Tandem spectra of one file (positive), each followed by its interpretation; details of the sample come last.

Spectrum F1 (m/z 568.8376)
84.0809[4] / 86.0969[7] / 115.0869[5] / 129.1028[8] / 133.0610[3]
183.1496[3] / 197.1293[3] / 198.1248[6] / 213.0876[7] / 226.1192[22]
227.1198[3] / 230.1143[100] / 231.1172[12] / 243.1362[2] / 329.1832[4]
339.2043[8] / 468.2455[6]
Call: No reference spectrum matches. No confident formula. Fragments with one fitting formula: 129.1028 C6H13N2O+, 86.0969 C5H12N+. Elutes at 2.5 min.

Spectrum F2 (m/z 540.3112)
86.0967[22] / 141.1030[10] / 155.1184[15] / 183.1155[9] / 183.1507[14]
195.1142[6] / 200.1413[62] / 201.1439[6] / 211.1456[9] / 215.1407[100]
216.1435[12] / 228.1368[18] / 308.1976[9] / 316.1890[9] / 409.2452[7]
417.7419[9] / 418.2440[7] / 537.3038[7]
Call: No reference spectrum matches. No confident formula. Fragments with one fitting formula: 155.1184 C8H15N2O+, 141.1030 C7H13N2O+, 86.0967 C5H12N+. Often a marker: 86.0967 (leucine or isoleucine immonium); isomers are possible. Elutes at 2.6 min.

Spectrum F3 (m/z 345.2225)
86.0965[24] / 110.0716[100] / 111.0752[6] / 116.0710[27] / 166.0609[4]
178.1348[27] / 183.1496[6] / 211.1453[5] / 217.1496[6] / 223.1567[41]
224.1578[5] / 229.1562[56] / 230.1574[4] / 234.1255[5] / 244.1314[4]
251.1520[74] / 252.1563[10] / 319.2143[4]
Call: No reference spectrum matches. No confident formula. Fragments with one fitting formula: 116.0710 C5H10NO2+, 86.0965 C5H12N+. Often a marker: 86.0965 (leucine or isoleucine immonium); isomers are possible. Elutes at 2.7 min.

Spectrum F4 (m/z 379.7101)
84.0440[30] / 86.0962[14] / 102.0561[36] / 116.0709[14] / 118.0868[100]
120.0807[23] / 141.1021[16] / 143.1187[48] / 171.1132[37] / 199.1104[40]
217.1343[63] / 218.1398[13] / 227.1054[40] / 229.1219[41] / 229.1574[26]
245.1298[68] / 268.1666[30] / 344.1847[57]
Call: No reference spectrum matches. No confident formula. Fragments with one fitting formula: 143.1187 C7H15N2O+, 120.0807 C8H10N+, 118.0868 C5H12NO2+, 116.0709 C5H10NO2+, 102.0561 C4H8NO2+, 86.0962 C5H12N+, 84.0440 C4H6NO+. Often a marker: 120.0807 (phenylalanine immonium), 84.0440 (glutamate or glutamine fragment); isomers are possible. Elutes at 2.7 min.

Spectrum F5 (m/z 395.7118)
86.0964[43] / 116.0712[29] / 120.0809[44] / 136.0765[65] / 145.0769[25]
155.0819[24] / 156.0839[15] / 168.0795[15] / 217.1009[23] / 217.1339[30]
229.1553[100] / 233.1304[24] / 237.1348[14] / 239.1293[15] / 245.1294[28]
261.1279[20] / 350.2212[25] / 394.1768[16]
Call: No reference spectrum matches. No confident formula. Fragments with one fitting formula: 136.0765 C8H10NO+, 120.0809 C8H10N+, 116.0712 C5H10NO2+, 86.0964 C5H12N+. Often a marker: 136.0765 (tyrosine immonium), 120.0809 (phenylalanine immonium), 86.0964 (leucine or isoleucine immonium); isomers are possible. Elutes at 2.8 min.

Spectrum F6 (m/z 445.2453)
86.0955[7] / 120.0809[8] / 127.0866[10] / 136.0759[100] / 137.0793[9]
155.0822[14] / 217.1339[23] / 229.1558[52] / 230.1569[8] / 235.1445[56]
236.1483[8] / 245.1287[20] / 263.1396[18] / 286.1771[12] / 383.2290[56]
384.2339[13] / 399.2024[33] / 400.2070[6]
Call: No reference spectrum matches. No confident formula. Neutral losses: C2H6O to 399.2024. Fragments with one fitting formula: 120.0809 C8H10N+, 86.0955 C5H12N+. Elutes at 2.8 min.

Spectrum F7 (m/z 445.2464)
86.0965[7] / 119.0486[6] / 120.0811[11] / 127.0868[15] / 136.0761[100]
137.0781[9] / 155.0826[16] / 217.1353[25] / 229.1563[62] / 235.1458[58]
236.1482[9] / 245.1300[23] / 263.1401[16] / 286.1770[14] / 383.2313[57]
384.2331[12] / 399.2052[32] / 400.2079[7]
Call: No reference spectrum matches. No confident formula. Neutral losses: C2H6O to 399.2052. Fragments with one fitting formula: 136.0761 C8H10NO+, 120.0811 C8H10N+, 86.0965 C5H12N+. Often a marker: 136.0761 (tyrosine immonium); isomers are possible. Elutes at 2.8 min.

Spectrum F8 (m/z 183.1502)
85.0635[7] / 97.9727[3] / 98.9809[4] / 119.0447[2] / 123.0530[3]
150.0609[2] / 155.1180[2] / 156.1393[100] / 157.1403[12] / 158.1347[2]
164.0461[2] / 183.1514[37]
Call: C10H19N2O+; most likely C10H18N2O as [M+H]+. No structure assigned. This scan alone may not settle the call. Estimated probability 0.92. Elutes at 2.9 min.
Peak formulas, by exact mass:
  m/z 156.1393 C9H18NO+ (HCN lost)
  m/z 183.1514 C10H19N2O+ (precursor)

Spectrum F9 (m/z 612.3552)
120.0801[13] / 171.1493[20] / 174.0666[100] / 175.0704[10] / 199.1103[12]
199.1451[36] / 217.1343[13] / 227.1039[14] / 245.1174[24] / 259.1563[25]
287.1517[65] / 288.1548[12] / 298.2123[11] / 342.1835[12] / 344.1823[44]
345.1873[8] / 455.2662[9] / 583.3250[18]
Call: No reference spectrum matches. No confident formula. Fragments with one fitting formula: 120.0801 C8H10N+. Elutes at 2.9 min.

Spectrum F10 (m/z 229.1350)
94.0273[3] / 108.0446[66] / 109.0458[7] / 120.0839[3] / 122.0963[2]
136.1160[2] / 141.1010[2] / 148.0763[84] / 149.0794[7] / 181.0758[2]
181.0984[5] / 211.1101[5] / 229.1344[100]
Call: C14H17N2O+; most likely C14H16N2O as [M+H]+. No structure assigned. This scan alone may not settle the call. Estimated probability 0.84. Elutes at 3.1 min.
Peak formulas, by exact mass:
  m/z 108.0446 C6H6NO+ (C8H11N lost)
  m/z 148.0763 C9H10NO+ (C5H7N lost)
  m/z 229.1344 C14H17N2O+ (precursor)

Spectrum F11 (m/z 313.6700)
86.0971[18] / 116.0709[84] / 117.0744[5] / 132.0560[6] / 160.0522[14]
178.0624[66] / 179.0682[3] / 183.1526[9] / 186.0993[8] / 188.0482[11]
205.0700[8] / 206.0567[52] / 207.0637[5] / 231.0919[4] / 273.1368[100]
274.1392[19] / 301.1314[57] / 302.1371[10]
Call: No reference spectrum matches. No confident formula. Fragments with one fitting formula: 86.0971 C5H12N+. Often a marker: 86.0971 (leucine or isoleucine immonium); isomers are possible. Elutes at 3.1 min.

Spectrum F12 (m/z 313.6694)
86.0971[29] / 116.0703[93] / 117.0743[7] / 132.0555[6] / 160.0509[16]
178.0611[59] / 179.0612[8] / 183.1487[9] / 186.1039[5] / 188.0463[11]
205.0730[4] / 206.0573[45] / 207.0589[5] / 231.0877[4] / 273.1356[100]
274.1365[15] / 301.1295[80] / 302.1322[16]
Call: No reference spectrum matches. No confident formula. Fragments with one fitting formula: 86.0971 C5H12N+. Often a marker: 86.0971 (leucine or isoleucine immonium); isomers are possible. Elutes at 3.1 min.

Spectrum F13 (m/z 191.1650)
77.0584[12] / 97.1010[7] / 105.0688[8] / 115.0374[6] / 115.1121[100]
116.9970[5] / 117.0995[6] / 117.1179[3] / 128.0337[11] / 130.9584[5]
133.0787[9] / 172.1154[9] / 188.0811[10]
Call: C10H23O3+; most likely C10H22O3 as [M+H]+. No structure assigned. Estimated probability 0.81. Elutes at 3.1 min.
Structure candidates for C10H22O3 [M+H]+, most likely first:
  1-(1-butoxypropan-2-yloxy)propan-2-ol, CCCCOCC(C)OCC(C)O: 0.12
  1-(2-methyl-1-propoxypropan-2-yl)oxypropan-2-ol, CCCOCC(C)(C)OCC(C)O: 0.03
  not listed: 0.85
Peak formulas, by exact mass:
  m/z 97.1010 C7H13+ (C3H10O3 lost)
  m/z 115.1121 C7H15O+ (C3H8O2 lost)

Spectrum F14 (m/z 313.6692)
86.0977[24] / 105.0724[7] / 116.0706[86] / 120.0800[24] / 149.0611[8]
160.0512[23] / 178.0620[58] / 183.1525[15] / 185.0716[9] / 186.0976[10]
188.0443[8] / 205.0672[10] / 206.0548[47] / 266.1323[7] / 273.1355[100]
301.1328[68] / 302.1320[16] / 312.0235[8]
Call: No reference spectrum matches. No confident formula. Elutes at 3.2 min.

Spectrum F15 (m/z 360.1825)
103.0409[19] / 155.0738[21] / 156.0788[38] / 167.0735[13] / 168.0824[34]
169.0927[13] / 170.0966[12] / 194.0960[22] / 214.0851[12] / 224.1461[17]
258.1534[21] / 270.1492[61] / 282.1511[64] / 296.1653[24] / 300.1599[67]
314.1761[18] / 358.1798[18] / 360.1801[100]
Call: C20H26NO5+; most likely C20H25NO5 as [M+H]+. No structure assigned. Estimated probability 0.86. Elutes at 3.2 min.
Peak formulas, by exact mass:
  m/z 103.0409 C7H5N+•
  m/z 155.0738 C11H9N+•
  m/z 167.0735 C12H9N+•
  m/z 170.0966 C12H12N+ (C8H14O5 lost)
  m/z 194.0960 C14H12N+ (C6H14O5 lost)
  m/z 214.0851 C13H12NO2+ (C7H14O3 lost)
  m/z 270.1492 C17H20NO2+ (C3H6O3 lost)
  m/z 296.1653 C19H22NO2+ (CH2O2 + H2O lost)
  m/z 300.1599 C18H22NO3+ (C2H4O2 lost)
  m/z 314.1761 C19H24NO3+ (CH2O2 lost)
  m/z 360.1801 C20H26NO5+ (precursor)

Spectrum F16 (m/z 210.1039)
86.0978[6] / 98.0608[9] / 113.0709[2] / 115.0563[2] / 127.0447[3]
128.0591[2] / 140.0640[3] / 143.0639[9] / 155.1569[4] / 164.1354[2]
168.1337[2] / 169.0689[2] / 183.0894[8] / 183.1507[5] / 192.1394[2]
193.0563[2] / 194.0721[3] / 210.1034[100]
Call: Composition C13H12N3+; not identified further. This scan alone may not settle the call. Elutes at 3.2 min.

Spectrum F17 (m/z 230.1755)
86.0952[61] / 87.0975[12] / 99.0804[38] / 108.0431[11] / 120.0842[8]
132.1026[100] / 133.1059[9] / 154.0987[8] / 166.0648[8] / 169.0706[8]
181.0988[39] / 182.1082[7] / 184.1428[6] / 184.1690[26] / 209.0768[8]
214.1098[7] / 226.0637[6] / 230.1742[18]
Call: C12H24NO3+; most likely C12H23NO3 as [M+H]+. No structure assigned. Class: Carboxylic acids and derivatives. This scan alone may not settle the call. Estimated probability 0.92. Elutes at 3.3 min.
Peak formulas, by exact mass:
  m/z 99.0804 C6H11O+ (C6H13NO2 lost)
  m/z 132.1026 C6H14NO2+ (C6H10O lost)
  m/z 184.1690 C11H22NO+ (CH2O2 lost)
  m/z 230.1742 C12H24NO3+ (precursor)

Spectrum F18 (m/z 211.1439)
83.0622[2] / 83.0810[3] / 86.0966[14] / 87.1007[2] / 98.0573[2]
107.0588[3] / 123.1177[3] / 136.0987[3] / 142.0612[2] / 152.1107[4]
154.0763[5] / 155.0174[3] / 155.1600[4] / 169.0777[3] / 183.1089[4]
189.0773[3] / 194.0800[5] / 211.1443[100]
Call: Best ion formula, uncertain: C11H19N2O2+. Elutes at 3.3 min.

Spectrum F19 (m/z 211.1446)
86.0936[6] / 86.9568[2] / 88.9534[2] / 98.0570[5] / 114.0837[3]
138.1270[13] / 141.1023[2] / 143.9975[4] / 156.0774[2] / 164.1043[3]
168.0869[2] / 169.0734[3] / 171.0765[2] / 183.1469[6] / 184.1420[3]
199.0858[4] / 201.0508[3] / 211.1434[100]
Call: Composition C11H19N2O2+; not identified further. Elutes at 3.3 min.

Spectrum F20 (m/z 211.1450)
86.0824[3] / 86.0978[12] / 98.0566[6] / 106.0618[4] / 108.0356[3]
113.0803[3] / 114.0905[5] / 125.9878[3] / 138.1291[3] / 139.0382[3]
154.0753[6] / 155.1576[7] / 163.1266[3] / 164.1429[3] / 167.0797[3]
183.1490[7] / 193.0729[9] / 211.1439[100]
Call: Composition C11H19N2O2+; not identified further. Elutes at 3.3 min.

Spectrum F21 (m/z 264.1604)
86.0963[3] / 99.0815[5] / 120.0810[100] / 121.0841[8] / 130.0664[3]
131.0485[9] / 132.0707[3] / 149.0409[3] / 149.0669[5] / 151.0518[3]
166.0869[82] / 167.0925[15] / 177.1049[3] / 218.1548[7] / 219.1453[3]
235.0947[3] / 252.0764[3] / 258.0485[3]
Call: [M+H]+ of C15H21NO3; best candidate, uncertain: Phe-C6:0, CCCCCC(=O)NC(Cc1ccccc1)C(=O)O. Estimated probability 0.64. Elutes at 3.3 min.
Structure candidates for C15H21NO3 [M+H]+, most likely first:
  Phe-C6:0, CCCCCC(=O)NC(Cc1ccccc1)C(=O)O: 0.64
  2-(4-methylpentanoylamino)-3-phenylpropanoic acid, CC(C)CCC(=O)NC(Cc1ccccc1)C(=O)O: 0.07
  not listed: 0.29
Peak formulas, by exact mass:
  m/z 99.0815 C6H11O+ (C9H11NO2 lost)
  m/z 120.0810 C8H10N+ (C7H12O3 lost)
  m/z 131.0485 C9H7O+ (C6H15NO2 lost)
  m/z 166.0869 C9H12NO2+ (C6H10O lost)
  m/z 218.1548 C14H20NO+ (CH2O2 lost)

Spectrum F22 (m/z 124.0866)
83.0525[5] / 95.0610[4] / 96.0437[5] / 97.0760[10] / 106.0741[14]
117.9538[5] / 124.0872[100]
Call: Composition C6H10N3+; not identified further. This scan alone may not settle the call. Elutes at 3.3 min.

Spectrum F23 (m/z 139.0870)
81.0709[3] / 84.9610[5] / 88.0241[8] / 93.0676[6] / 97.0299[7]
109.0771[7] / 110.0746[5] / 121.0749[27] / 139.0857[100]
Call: C7H11N2O+; most likely C7H10N2O as [M+H]+. No structure assigned. Elutes at 3.3 min.

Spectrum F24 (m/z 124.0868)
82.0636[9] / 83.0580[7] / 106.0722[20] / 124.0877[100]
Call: Best ion formula, uncertain: C6H10N3+. This scan alone may not settle the call. Elutes at 3.3 min.

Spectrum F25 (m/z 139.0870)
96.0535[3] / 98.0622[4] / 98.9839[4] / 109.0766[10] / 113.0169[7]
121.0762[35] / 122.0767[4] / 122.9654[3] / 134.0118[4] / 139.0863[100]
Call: C7H11N2O+; most likely C7H10N2O as [M+H]+. No structure assigned. This scan alone may not settle the call. Estimated probability 0.87. Elutes at 3.4 min.
Structure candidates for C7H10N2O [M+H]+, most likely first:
  2-(3-methylpyrazin-2-yl)ethanol, Cc1nccnc1CCO: 0.27
  2-(6-methylpyrazin-2-yl)ethanol, Cc1cncc(CCO)n1: 0.19
  2-(5-methylpyrazin-2-yl)ethanol, Cc1cnc(CCO)cn1: 0.04
  3-(2-methyl-1H-imidazol-5-yl)prop-2-en-1-ol, Cc1ncc(C=CCO)[nH]1: 0.03
  not listed: 0.47
Peak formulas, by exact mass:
  m/z 109.0766 C6H9N2+ (CH2O lost)
  m/z 121.0762 C7H9N2+ (H2O lost)
  m/z 139.0863 C7H11N2O+ (precursor)

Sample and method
Organism or sample type: Escherichia coli
Instrument: maXis 4G
Preparation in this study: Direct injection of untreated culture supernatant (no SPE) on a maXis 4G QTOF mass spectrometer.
Sample: material: culture supernatant; setting: American Gut bloom isolates; method: direct injection, maXis 4G; extract: untreated, no SPE
Data set: AMG Bloom Attack untreated supernatant
Tags: bloom, bacteria, cultures
Accession: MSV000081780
